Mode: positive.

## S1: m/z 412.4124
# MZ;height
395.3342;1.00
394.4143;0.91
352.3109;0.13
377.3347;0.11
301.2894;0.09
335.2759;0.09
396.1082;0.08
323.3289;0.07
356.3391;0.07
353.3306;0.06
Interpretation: Ion formula probably C26H54NO2+. Much of the strong signal is not assigned to this ion. tR 1977 s.

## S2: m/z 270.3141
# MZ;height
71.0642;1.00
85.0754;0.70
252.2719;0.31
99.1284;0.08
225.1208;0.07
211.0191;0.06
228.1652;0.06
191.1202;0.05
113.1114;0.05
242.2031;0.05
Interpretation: The ion is C18H40N+. tR 2111 s.

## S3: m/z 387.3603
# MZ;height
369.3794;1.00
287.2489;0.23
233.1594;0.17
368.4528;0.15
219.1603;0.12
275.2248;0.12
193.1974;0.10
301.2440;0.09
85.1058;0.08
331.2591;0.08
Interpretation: The ion is C27H47O+. This scan alone may not settle the call. Much of the strong signal is not assigned to this ion. tR 1920 s.

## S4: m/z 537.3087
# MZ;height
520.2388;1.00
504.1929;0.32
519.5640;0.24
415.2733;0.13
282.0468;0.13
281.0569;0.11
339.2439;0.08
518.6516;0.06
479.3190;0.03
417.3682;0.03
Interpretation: Likely siloxane background ion. This scan alone may not settle the call. (p = 0.89). tR 2090 s.

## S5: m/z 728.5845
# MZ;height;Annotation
133.0850;1.00;
184.0721;0.20;C9H12O4+•
177.1108;0.18;
146.9807;0.18;
339.2876;0.15;C21H39O3+
117.0902;0.13;C6H13O2+
97.1006;0.12;C7H13+
111.1163;0.08;C8H15+
270.3140;0.07;C18H40N+
131.0697;0.04;C6H11O3+
Interpretation: Tentatively CCCCCCCCCCCCCCCCCCOCCOCCOCCOCCOCCOCCOCCOCCOCCOCCO or a related isomer (C38H78O11, [M+NH4]+). (p = 0.66). tR 2107 s.
Candidates for C38H78O11 [M+NH4]+, with the chance of each: CCCCCCCCCCCCCCCCCCOCCOCCOCCOCCOCCOCCOCCOCCOCCOCCO 0.66; something else 0.34

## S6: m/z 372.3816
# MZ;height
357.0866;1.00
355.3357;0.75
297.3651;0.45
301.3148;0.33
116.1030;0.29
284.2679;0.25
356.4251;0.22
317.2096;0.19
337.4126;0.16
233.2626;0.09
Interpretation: Ion formula probably C23H50NO2+. tR 1992 s.

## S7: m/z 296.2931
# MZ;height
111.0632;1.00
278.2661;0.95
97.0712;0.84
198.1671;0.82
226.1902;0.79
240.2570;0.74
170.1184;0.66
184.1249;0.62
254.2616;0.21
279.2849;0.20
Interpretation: The ion is C19H38NO+. This scan alone may not settle the call. Much of the strong signal is not assigned to this ion. tR 1971 s.

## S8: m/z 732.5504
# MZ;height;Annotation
184.0595;1.00;C8H10NO4+
373.2880;0.50;C28H37+
374.2638;0.23;
714.6573;0.20;
715.5497;0.13;
547.4769;0.06;
673.6426;0.05;
658.7146;0.03;
697.6426;0.03;
713.8496;0.03;
Interpretation: Ion formula probably C40H79NO8P+. (p = 0.59). tR 2018 s.

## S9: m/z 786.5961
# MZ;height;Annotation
184.0233;1.00;C7H6NO5+
601.5901;0.25;C41H77O2+ (loss of C3H8NO6P)
786.5856;0.22;
768.5221;0.12;
769.5944;0.06;
727.5513;0.05;
728.6252;0.04;
184.8495;0.03;
504.5176;0.03;
726.5226;0.03;
Interpretation: Ion formula probably C44H85NO8P+. (p = 0.60). tR 2024 s.

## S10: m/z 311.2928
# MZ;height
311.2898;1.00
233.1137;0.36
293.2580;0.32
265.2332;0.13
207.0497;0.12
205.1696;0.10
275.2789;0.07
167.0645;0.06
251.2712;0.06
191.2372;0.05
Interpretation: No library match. No confident formula. Losses from the precursor: C2H4O2 to 251.2712. tR 1910 s.

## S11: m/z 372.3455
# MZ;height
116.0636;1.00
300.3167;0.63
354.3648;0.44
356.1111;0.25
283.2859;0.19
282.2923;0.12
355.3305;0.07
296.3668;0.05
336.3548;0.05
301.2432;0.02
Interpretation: Ion formula probably C22H46NO3+. This scan alone may not settle the call. tR 1915 s.

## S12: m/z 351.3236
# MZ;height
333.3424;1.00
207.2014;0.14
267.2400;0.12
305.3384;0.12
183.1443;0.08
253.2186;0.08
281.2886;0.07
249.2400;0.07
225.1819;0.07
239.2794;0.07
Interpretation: The ion is C23H43O2+. This scan alone may not settle the call. Much of the strong signal is not assigned to this ion. tR 2196 s.

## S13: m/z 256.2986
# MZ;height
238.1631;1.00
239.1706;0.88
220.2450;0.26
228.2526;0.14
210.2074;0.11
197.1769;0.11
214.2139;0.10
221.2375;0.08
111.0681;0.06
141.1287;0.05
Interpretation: Ion formula probably C17H38N+. Much of the strong signal is not assigned to this ion. tR 1917 s.

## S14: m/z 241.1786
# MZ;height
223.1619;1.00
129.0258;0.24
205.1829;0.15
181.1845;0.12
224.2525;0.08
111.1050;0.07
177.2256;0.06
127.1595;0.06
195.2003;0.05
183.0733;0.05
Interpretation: Ion formula probably C14H25O3+. This ion alone may not settle the call. Much of the strong signal is not assigned to this ion. tR 2182 s.

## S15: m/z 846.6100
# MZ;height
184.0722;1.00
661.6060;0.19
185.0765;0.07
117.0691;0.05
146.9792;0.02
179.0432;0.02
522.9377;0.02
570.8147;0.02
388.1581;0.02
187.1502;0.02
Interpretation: A weak lead: PS 40:2, C46H86NO10P, [M+H]+. The selected precursor is its M+2 isotope peak. (p = 0.62). tR 2058 s.

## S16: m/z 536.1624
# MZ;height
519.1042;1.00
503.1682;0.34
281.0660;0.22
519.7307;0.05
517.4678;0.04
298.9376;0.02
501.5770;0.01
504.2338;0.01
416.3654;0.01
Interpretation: Likely siloxane background ion. This scan alone may not settle the call. (p = 0.93). tR 2204 s.

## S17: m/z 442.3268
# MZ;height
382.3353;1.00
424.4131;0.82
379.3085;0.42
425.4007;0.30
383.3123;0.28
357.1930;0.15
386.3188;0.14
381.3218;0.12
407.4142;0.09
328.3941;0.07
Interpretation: Ion formula probably C26H45NNaO3+. This ion alone may not settle the call. tR 1936 s.

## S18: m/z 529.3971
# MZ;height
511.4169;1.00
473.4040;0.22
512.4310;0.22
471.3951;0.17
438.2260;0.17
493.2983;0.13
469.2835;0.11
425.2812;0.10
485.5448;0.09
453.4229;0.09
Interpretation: The ion is C32H53N2O4+. This ion alone may not settle the call. tR 2029 s.

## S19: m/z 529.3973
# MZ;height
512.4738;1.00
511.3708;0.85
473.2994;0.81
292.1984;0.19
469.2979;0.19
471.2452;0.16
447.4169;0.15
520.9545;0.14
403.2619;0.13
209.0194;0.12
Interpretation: Ion formula probably C32H53N2O4+. Much of the strong signal is not assigned to this ion. tR 2158 s.

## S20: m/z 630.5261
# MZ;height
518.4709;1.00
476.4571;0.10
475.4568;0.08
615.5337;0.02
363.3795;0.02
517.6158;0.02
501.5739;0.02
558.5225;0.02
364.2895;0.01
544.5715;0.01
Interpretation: Likely inorganic or metal-containing ion. This scan alone may not settle the call. (p = 0.73). tR 2198 s.

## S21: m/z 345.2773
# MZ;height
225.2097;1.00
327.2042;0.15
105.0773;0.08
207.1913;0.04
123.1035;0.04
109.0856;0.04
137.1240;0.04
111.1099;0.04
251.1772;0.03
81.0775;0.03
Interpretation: The ion is C23H37O2+. This scan alone may not settle the call. Much of the strong signal is not assigned to this ion. tR 2063 s.

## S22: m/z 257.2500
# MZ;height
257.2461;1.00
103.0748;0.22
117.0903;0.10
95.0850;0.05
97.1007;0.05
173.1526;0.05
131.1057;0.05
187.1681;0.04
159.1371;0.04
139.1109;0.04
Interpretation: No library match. No confident formula. tR 2202 s.

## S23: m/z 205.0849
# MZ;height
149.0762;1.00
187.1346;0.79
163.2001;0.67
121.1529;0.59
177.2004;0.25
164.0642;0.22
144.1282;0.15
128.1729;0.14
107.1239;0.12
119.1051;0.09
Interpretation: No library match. No confident formula. tR 2037 s.

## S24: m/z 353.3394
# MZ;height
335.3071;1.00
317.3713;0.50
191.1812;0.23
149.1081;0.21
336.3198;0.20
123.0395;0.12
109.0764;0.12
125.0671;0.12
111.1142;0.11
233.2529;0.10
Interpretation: The ion is C23H45O2+. This scan alone may not settle the call. Much of the strong signal is not assigned to this ion. tR 2161 s.

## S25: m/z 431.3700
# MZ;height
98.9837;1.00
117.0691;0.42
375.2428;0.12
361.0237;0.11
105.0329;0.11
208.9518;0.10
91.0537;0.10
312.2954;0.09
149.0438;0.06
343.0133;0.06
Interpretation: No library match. No confident formula. Small ions: 117.0691 C9H9+, 91.0537 C7H7+. tR 2193 s.

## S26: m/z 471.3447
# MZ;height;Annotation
164.9195;1.00;
109.1006;0.84;C8H13+
163.1472;0.65;C12H19+
214.1787;0.62;
123.1161;0.60;C9H15+
296.3292;0.57;
165.1627;0.53;C12H21+
205.1573;0.53;C14H21O+
121.1005;0.49;C9H13+
153.0901;0.45;C9H13O2+
Interpretation: C30H47O4+; most likely C30H46O4 as [M+H]+. No structure assigned. (p = 0.76). tR 2071 s.

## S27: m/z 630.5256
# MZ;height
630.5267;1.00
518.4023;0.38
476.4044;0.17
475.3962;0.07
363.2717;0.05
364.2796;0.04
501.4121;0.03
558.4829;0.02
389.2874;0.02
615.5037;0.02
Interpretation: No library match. Candidate ion formulas, none certain: C36H72NO7+ (score 0.75, explains 92%). Under C36H72NO7+: peaks explained: 558.4829 C36H64NO3+, 518.4023 C28H56NO7+, 501.4121 C29H57O6+, 475.3962 C27H55O6+, 389.2874 C21H41O6+, 363.2717 C19H39O6+. tR 2135 s.

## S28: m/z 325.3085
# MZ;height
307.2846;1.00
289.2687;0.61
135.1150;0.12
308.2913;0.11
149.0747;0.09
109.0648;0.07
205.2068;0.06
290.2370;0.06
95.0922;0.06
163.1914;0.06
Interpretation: The ion is C21H41O2+. This scan alone may not settle the call. Much of the strong signal is not assigned to this ion. tR 2207 s.

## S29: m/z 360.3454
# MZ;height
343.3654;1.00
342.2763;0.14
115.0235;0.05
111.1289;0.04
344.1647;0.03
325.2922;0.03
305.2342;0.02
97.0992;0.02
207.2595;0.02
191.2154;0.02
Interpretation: Ion formula probably C21H46NO3+. Much of the strong signal is not assigned to this ion. tR 1932 s.

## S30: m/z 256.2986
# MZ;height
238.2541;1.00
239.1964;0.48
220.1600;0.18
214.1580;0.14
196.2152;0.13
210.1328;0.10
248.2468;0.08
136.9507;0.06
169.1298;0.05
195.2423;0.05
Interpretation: Ion formula probably C17H38N+. Much of the strong signal is not assigned to this ion. tR 2062 s.

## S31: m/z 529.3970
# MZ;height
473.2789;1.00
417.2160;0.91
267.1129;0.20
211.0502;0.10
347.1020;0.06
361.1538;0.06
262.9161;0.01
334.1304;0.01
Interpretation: The ion is C32H53N2O4+. This ion alone may not settle the call. Much of the strong signal is not assigned to this ion. tR 2092 s.

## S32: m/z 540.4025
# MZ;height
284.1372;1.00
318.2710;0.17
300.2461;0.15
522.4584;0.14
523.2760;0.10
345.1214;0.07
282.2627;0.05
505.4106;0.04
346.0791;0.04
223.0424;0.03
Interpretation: Ion formula probably C34H54NO4+. This scan alone may not settle the call. Much of the strong signal is not assigned to this ion. tR 1922 s.

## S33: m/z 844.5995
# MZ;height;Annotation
184.0722;1.00;C5H15NO4P+
95.0847;0.11;C7H11+
109.1003;0.07;C8H13+
659.5966;0.07;C43H79O4+ (loss of C3H8NO6P)
596.3322;0.07;
204.1640;0.06;
617.8597;0.06;
170.9928;0.06;
166.9145;0.06;
146.0501;0.06;
Interpretation: C46H87NO10P+; most likely C46H86NO10P as [M+H]+. No structure assigned. Class: Glycerophospholipids. This scan alone may not settle the call. (p = 0.82). tR 2158 s.

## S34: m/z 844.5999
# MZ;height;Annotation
184.0720;1.00;C5H15NO4P+
95.0850;0.10;C7H11+
97.1003;0.09;C7H13+
659.5972;0.08;C43H79O4+ (loss of C3H8NO6P)
470.7569;0.07;
105.9926;0.07;
325.3059;0.06;
592.5711;0.06;
292.0656;0.06;
161.9078;0.06;
Interpretation: C46H87NO10P+; most likely C46H86NO10P as [M+H]+. No structure assigned. Class: Glycerophospholipids. (p = 0.77). tR 1955 s.

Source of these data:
Sample origin: Homo sapiens
MS platform: LTQ Orbitrap Velos
Run details: time: 48 h; extract: MPLEx chloroform/methanol, lipid phase; treatment: icMERS-CoV infection; material: primary human airway epithelial cells; method: lipidomics, positive mode, LC-MS/MS, LTQ Orbitrap Velos
Study: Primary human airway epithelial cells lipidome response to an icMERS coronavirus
